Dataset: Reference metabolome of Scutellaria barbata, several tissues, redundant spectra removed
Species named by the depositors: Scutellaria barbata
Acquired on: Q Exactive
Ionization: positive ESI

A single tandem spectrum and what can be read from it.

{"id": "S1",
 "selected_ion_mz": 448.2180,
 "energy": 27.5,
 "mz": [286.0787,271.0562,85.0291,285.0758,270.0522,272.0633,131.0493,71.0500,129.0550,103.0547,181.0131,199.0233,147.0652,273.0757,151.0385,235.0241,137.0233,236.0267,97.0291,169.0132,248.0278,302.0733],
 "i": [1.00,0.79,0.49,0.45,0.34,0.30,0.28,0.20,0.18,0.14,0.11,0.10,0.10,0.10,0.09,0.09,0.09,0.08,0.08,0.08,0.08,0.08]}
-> Likely formula C20H30O10 ([M+NH4]+, ion C20H34NO10+).
